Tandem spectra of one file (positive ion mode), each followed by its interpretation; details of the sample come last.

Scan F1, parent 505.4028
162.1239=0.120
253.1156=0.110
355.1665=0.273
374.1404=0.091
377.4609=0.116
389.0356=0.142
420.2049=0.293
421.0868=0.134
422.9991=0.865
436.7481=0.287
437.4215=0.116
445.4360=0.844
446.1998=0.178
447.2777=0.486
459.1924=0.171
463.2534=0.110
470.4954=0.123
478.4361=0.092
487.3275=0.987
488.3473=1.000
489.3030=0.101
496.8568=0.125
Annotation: Best ion formula, uncertain: C30H53N2O4+. A better scan would help confirm this. Some main peaks are unassigned, so the spectrum may be mixed. Observed at 1967 s.

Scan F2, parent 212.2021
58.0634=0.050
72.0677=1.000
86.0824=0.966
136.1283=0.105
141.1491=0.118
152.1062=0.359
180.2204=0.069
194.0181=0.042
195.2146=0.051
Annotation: Best ion formula, uncertain: C13H26NO+. A better scan would help confirm this. Some main peaks are unassigned, so the spectrum may be mixed. Observed at 1968 s.

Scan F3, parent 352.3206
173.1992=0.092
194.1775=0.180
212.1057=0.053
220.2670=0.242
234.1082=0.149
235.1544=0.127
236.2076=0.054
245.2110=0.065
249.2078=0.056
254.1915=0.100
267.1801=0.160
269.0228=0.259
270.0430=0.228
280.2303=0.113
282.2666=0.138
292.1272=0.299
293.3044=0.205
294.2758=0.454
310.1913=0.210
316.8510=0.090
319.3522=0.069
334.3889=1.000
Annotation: Ion formula C20H43NNaO2+; adduct and structure open. Another ion of the same compound would help confirm this. Some main peaks are unassigned, so the spectrum may be mixed. Observed at 1970 s.

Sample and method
Source: Homo sapiens
MS platform: LTQ Orbitrap Velos
Study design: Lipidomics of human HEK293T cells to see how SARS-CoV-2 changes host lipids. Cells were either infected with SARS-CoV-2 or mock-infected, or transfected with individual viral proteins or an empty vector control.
Sample metadata: material: cells; strain: HEK293T; time: 48 h
Title: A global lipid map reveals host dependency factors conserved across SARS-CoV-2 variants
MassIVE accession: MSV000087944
